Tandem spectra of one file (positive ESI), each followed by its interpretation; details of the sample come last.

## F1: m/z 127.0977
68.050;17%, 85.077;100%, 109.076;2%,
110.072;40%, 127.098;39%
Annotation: Ion C5H11N4+, likely [M+H]+ of C5H10N4; structure open. Class: Organonitrogen compounds. RT 862 s.
Ranked candidates for C5H10N4 [M+H]+: 2-(3-cyanopropyl)guanidine, N#CCCCN=C(N)N: 0.49 | 5,6-dihydro-1H-pyridazine-2-carboximidamide, N=C(N)N1C=CCCN1: 0.04 | none of these: 0.47
Annotated peaks: m/z 127.098 C5H11N4+ precursor | m/z 110.072 C5H8N3+ loss of NH3 | m/z 85.077 C4H9N2+ loss of CH2N2 | m/z 68.050 C4H6N+ loss of CH5N3

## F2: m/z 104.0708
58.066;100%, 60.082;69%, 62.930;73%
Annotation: Ion C4H10NO2+, likely [M+H]+ of C4H9NO2; structure open. RT 862 s.
Ranked candidates for C4H9NO2 [M+H]+: N-Ethylglycine, CCNCC(=O)O: 0.12 | 2-aminobutyric acid, CCC(N)C(=O)O: 0.11 | Dimethylglycine, CN(C)CC(=O)O: 0.06 | Methyl L-alaninate, COC(=O)C(C)N: 0.04 | none of these: 0.67
Annotated peaks: m/z 60.082 C3H10N+ loss of CO2 | m/z 58.066 C3H8N+ loss of CH2O2

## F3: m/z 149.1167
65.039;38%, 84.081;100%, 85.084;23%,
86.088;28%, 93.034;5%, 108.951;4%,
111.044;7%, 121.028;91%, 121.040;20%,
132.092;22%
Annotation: Neutral losses: NH3 to 132.092. Small ions: 84.081 C5H10N+. Possible markers: 84.081 (lysine or pipecolate immonium). RT 890 s.

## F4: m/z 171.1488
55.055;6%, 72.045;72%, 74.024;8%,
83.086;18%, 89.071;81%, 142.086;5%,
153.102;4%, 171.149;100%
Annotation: Ion C9H19N2O+, likely [M+H]+ of C9H18N2O; structure open. RT 899 s.
Ranked candidates for C9H18N2O [M+H]+: 3-Cyclohexyl-1,1-dimethylurea, CN(C)C(=O)NC1CCCCC1: 0.28 | none of these: 0.72
Annotated peaks: m/z 171.149 C9H19N2O+ precursor | m/z 89.071 C3H9N2O+ loss of C6H10 | m/z 83.086 C6H11+ loss of C3H8N2O | m/z 72.045 C3H6NO+ loss of C6H13N | m/z 55.055 C4H7+

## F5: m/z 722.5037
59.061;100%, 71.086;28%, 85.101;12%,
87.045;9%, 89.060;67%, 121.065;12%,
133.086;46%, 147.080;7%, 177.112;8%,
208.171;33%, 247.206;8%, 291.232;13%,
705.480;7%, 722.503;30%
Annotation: Ion formula C37H72NO12+; adduct and structure open. Class: Phenol ethers. RT 1031 s.
Annotated peaks: m/z 722.503 C37H72NO12+ precursor | m/z 705.480 C37H69O12+ loss of NH3 | m/z 291.232 C19H31O2+ | m/z 247.206 C17H27O+ | m/z 208.171 C13H22NO+ | m/z 177.112 C8H17O4+ | m/z 147.080 C10H11O+ | m/z 133.086 C6H13O3+ | m/z 121.065 C8H9O+ | m/z 89.060 C4H9O2+ | m/z 87.045 C4H7O2+ | m/z 85.101 C6H13+ | m/z 71.086 C5H11+

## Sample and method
Species: Homo sapiens
Acquired on: Q-Exactive HF
Treatment: after mindfulness training
Time: after training
Project: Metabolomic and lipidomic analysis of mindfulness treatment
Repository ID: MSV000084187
